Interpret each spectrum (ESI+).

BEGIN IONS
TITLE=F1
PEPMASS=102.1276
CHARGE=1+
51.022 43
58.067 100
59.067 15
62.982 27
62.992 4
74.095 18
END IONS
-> The ion is C6H16N+. This scan alone may not settle the call. Much of the strong signal is not assigned to this ion. RT 160 s.

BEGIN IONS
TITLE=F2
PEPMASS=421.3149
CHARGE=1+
57.069 100 C4H9+
58.075 6
125.068 6
126.056 12
209.127 24 C11H17N2O2+
210.129 11
218.127 12 C12H16N3O+
275.172 17
292.203 25
293.187 21 C16H25N2O3+
294.189 15
302.187 41
376.258 62 C21H34N3O3+
377.266 20
END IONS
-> Tentative composition C23H41N4O3+. RT 163 s.

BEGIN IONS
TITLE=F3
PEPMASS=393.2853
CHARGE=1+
57.070 100 C4H9+
102.089 5
125.070 7 C6H9N2O+
208.141 9
209.131 17 C16H17+
218.129 21 C12H16N3O+
219.128 6
275.176 10 C16H23N2O2+
292.201 26 C16H26N3O2+
293.188 9
302.186 29
303.187 11
376.261 26 C21H34N3O3+
377.263 10
END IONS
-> Tentatively CC(C)(C)C(=O)Nc1cc(NC(=O)C(C)(C)C)cc(NC(=O)C(C)(C)C)c1 (C21H33N3O3, [M+NH4]+). RT 163 s.
Chance of each structure for C21H33N3O3 [M+NH4]+: CC(C)(C)C(=O)Nc1cc(NC(=O)C(C)(C)C)cc(NC(=O)C(C)(C)C)c1: 0.70; CC(C)(C)C(=O)Nc1cccc(NC(=O)C(C)(C)C)c1NC(=O)C(C)(C)C: 0.04; none of these: 0.26

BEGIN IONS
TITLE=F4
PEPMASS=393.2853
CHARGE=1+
57.070 100 C4H9+ from *C(C)(C)C
58.074 8
126.055 5 C6H8NO2+
191.115 4
208.142 6
209.127 21 C11H17N2O2+
218.131 6
274.186 3
275.174 13 C16H23N2O2+ from *c1cc(NC(=O)C(C)(C)C)cc(NC(=O)C(C)(C)C)c1
292.202 23 C16H26N3O2+ from *Nc1cc(NC(=O)C(C)(C)C)cc(NC(=O)C(C)(C)C)c1
293.190 10
302.183 25
376.260 21 C21H34N3O3+
377.262 7
END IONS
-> Likely CC(C)(C)C(=O)Nc1cc(NC(=O)C(C)(C)C)cc(NC(=O)C(C)(C)C)c1 (C21H33N3O3, [M+NH4]+). RT 164 s.
Chance of each structure for C21H33N3O3 [M+NH4]+: CC(C)(C)C(=O)Nc1cc(NC(=O)C(C)(C)C)cc(NC(=O)C(C)(C)C)c1: 0.71; CC(C)(C)C(=O)Nc1cccc(NC(=O)C(C)(C)C)c1NC(=O)C(C)(C)C: 0.04; none of these: 0.25

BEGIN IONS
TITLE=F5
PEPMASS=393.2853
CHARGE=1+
57.071 100 C4H9+ from *C(C)(C)C
58.074 7
125.074 8
126.055 8 C6H8NO2+
209.128 21 C11H17N2O2+
218.130 13
275.173 22 C16H23N2O2+ from *c1cc(NC(=O)C(C)(C)C)cc(NC(=O)C(C)(C)C)c1
292.201 32 C16H26N3O2+ from *Nc1cc(NC(=O)C(C)(C)C)cc(NC(=O)C(C)(C)C)c1
293.187 17 C16H25N2O3+
302.186 24
303.190 8
376.261 44 C21H34N3O3+
377.268 8
378.263 6
END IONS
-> Likely CC(C)(C)C(=O)Nc1cc(NC(=O)C(C)(C)C)cc(NC(=O)C(C)(C)C)c1 (C21H33N3O3, [M+NH4]+). RT 164 s.
Chance of each structure for C21H33N3O3 [M+NH4]+: CC(C)(C)C(=O)Nc1cc(NC(=O)C(C)(C)C)cc(NC(=O)C(C)(C)C)c1: 0.71; CC(C)(C)C(=O)Nc1cccc(NC(=O)C(C)(C)C)c1NC(=O)C(C)(C)C: 0.04; none of these: 0.25

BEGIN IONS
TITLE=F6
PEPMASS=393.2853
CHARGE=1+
57.070 100 C4H9+
58.073 7
126.053 5
209.128 21 C11H17N2O2+
210.124 6 C10H16N3O2+
218.130 17
275.174 17 C16H23N2O2+
292.205 14
293.186 17 C16H25N2O3+
302.188 17
303.188 8
358.245 7
376.261 25 C21H34N3O3+
377.261 7
END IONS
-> Tentatively CC(C)(C)C(=O)Nc1cc(NC(=O)C(C)(C)C)cc(NC(=O)C(C)(C)C)c1 (C21H33N3O3, [M+NH4]+). RT 165 s.
Chance of each structure for C21H33N3O3 [M+NH4]+: CC(C)(C)C(=O)Nc1cc(NC(=O)C(C)(C)C)cc(NC(=O)C(C)(C)C)c1: 0.70; CC(C)(C)C(=O)Nc1cccc(NC(=O)C(C)(C)C)c1NC(=O)C(C)(C)C: 0.04; none of these: 0.26

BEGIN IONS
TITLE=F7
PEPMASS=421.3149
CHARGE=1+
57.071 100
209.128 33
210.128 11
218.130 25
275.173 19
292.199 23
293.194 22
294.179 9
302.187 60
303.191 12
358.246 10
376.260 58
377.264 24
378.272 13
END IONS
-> Neutral losses: C2H7N to 376.260. Low-mass fragments fit 57.071 C4H9+. Tentative formulas, best first: C23H41N4O3+ (score 0.10, explains 77%). RT 165 s.

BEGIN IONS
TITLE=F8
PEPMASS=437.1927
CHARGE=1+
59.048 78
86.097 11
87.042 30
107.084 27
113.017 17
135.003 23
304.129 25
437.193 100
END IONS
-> Low-mass fragments fit 86.097 C5H12N+, 59.048 C3H7O+. RT 168 s.

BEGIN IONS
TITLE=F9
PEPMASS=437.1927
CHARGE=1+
59.050 13 C3H7O+
87.043 20 C4H7O2+
107.050 7 C7H7O+
133.106 5
159.933 5
167.130 3
267.127 11
303.136 3
303.973 2
365.168 3
437.191 100 C24H30NaO6+ (precursor)
END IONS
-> Tentatively Eplerenone, COC(=O)C1CC2=CC(=O)CCC2(C)C23OC2CC2(C)C(CCC24CCC(=O)O4)C13 (C24H30O6, [M+Na]+). This scan alone may not settle the call. RT 168 s.
Chance of each structure for C24H30O6 [M+Na]+: Eplerenone, COC(=O)C1CC2=CC(=O)CCC2(C)C23OC2CC2(C)C(CCC24CCC(=O)O4)C13: 0.53; none of these: 0.47

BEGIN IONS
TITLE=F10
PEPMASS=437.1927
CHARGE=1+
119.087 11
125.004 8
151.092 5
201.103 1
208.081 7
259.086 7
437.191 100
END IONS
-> Tentative composition C24H30NaO6+. This scan alone may not settle the call. RT 168 s.

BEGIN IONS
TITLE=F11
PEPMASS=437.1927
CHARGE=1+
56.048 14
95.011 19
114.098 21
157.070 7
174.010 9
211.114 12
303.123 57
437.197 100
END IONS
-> Tentatively Eplerenone, COC(=O)C1CC2=CC(=O)CCC2(C)C23OC2CC2(C)C(CCC24CCC(=O)O4)C13 (C24H30O6, [M+Na]+). This scan alone may not settle the call. RT 169 s.
Chance of each structure for C24H30O6 [M+Na]+: Eplerenone, COC(=O)C1CC2=CC(=O)CCC2(C)C23OC2CC2(C)C(CCC24CCC(=O)O4)C13: 0.53; none of these: 0.47

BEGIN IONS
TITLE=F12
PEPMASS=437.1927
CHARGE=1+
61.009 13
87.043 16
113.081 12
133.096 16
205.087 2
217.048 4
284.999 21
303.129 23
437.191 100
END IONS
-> Tentative composition C24H30NaO6+. This scan alone may not settle the call. RT 170 s.

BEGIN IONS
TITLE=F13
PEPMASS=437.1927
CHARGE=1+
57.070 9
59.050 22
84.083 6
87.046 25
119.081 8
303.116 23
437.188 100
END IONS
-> Low-mass fragments fit 59.050 C3H7O+, 57.070 C4H9+. RT 170 s.

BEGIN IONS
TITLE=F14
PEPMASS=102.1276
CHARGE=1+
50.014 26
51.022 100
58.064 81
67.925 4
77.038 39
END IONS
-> C6H16N+; most likely C6H15N as [M+H]+. No structure assigned. RT 171 s.

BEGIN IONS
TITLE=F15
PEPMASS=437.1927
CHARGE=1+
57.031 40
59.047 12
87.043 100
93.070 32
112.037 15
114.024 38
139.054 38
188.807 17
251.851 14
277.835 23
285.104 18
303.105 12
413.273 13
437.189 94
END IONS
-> Tentative composition C24H30NaO6+. This scan alone may not settle the call. RT 172 s.

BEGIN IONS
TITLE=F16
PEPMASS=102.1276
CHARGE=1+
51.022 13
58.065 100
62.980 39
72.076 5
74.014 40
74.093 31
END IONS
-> The ion is C6H16N+. This scan alone may not settle the call. RT 174 s.

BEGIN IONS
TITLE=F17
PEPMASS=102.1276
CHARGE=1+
51.023 11
57.931 6
58.065 100 C3H8N+
59.038 4
72.079 26
77.036 12
END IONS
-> Tentatively Triethylamine, CCN(CC)CC (C6H15N, [M+H]+). Likely class: Organonitrogen compounds. RT 178 s.
Chance of each structure for C6H15N [M+H]+: Triethylamine, CCN(CC)CC: 0.58; none of these: 0.42

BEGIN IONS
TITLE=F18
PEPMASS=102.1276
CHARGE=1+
51.023 20
58.066 100 C3H8N+
72.080 4 C4H10N+
74.096 11 C4H12N+
END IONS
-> Likely Triethylamine, CCN(CC)CC (C6H15N, [M+H]+). Likely class: Organonitrogen compounds. RT 191 s.
Chance of each structure for C6H15N [M+H]+: Triethylamine, CCN(CC)CC: 0.76; none of these: 0.24

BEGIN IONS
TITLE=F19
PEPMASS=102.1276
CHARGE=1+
51.023 21
58.066 100 C3H8N+
59.067 52
74.920 10
END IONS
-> Likely Triethylamine, CCN(CC)CC (C6H15N, [M+H]+). Likely class: Organonitrogen compounds. RT 192 s.
Chance of each structure for C6H15N [M+H]+: Triethylamine, CCN(CC)CC: 0.74; none of these: 0.26

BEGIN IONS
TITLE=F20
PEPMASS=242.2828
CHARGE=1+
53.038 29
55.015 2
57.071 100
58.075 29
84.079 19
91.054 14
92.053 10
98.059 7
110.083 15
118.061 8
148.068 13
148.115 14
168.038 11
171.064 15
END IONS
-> The ion is C16H36N+. RT 196 s.

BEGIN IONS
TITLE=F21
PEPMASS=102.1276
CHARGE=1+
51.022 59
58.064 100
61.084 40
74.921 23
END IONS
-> C6H16N+; most likely C6H15N as [M+H]+. No structure assigned. RT 204 s.

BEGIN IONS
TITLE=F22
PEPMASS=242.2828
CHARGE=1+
55.054 8 C4H7+
57.071 100 C4H9+
58.073 5
71.084 5 C5H11+
77.038 3
91.054 6
92.053 4
120.882 15
129.072 5
145.063 6
158.100 4
199.095 5
212.102 12
END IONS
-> The ion is C16H36N+. Likely class: Organonitrogen compounds. This scan alone may not settle the call. RT 205 s.

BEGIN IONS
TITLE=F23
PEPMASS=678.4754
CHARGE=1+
57.068 24
71.085 26 C5H11+
85.099 26
87.043 18 C4H7O2+
89.059 100 C4H9O2+
90.063 6
121.063 19 C8H9O+
133.085 27 C6H13O3+
147.078 7
165.094 7
247.204 14 C17H27O+
248.208 6
291.225 8
292.234 5
END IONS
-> [M+NH4]+ of C35H64O11; a weak lead is CC(C)CCCCCCc1ccc(OCCOCCOCCOCCOCCOCCOCCOCCOCCOCCO)cc1 or something close to it. Likely class: Phenol ethers. RT 207 s.
Chance of each structure for C35H64O11 [M+NH4]+: CCCCCCCCCc1ccc(OCCOCCOCCOCCOCCOCCOCCOCCOCCOCCO)cc1: 0.29; CCCCCCC(C)(C)c1ccc(OCCOCCOCCOCCOCCOCCOCCOCCOCCOCCO)cc1: 0.14; CC(C)C(C)CC(C)(C)c1ccc(OCCOCCOCCOCCOCCOCCOCCOCCOCCOCCO)cc1: 0.06; CC(C)CCCCCCc1ccc(OCCOCCOCCOCCOCCOCCOCCOCCOCCOCCO)cc1: 0.03; none of these: 0.48

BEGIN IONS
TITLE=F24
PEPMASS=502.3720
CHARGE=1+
57.070 50 C4H9+
71.084 51 C5H11+
85.103 16 C6H13+
89.059 100
104.108 13
107.086 19 C8H11+
117.096 8
119.087 11 C9H11+
121.064 60 C8H9O+
122.066 10
133.085 13
153.121 8
165.093 10
247.203 16 C17H27O+
END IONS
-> C27H52NO7+; most likely C27H48O7 as [M+NH4]+. No structure assigned. Likely class: Phenol ethers. RT 212 s.
Chance of each structure for C27H48O7 [M+NH4]+: CCCCCCCCCc1ccc(OCCOCCOCCOCCOCCOCCO)cc1: 0.38; CCCCCCCCCc1ccccc1OCCOCCOCCOCCOCCOCCO: 0.18; CCCCCCC(C)(C)c1ccc(OCCOCCOCCOCCOCCOCCO)cc1: 0.03; none of these: 0.41

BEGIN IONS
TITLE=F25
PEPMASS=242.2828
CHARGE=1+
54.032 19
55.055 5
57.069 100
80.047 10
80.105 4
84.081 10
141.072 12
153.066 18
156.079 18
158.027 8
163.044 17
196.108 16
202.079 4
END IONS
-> The ion is C16H36N+. RT 213 s.

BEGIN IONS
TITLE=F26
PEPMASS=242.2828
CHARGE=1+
57.069 100 C4H9+
58.072 4
64.975 11
67.053 6
68.012 11
69.030 9
71.084 12 C5H11+
77.039 10
85.083 4
91.056 2
93.067 12
144.056 9
157.096 3
166.075 10
END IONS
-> The ion is C16H36N+. Likely class: Organonitrogen compounds. This scan alone may not settle the call. RT 213 s.

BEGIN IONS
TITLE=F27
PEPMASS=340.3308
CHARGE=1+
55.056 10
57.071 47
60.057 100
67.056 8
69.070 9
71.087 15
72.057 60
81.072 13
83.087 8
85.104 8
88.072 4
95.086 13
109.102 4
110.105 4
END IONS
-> Low-mass fragments fit 95.086 C7H11+, 83.087 C6H11+, 69.070 C5H9+, 57.071 C4H9+. Tentative formulas, best first: C20H42N3O+ (score 0.37, explains 59%). RT 218 s.

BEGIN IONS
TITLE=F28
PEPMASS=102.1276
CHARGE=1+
51.022 5
58.065 100 C3H8N+
59.067 14
74.093 23
END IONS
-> Likely Triethylamine, CCN(CC)CC (C6H15N, [M+H]+). Likely class: Organonitrogen compounds. RT 219 s.
Chance of each structure for C6H15N [M+H]+: Triethylamine, CCN(CC)CC: 0.75; none of these: 0.25

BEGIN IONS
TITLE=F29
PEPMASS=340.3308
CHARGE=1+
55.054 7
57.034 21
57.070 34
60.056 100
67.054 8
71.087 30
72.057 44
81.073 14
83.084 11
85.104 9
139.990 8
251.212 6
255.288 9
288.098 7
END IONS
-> Low-mass fragments fit 83.084 C6H11+, 71.087 C5H11+, 67.054 C5H7+, 57.070 C4H9+, 57.034 C3H5O+, 55.054 C4H7+. Tentative formulas, best first: C20H42N3O+ (score 0.39, explains 60%). RT 220 s.

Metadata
Species named by the depositors: Marine sponges, algae and tunicates
Study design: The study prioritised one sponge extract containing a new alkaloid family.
Run details: method: UPLC-QTOF MS/MS, Agilent 6545; material: marine sponge n-BuOH extract; extract: n-BuOH partition of EtOH extract
Study: Marine Specimens Lab
Repository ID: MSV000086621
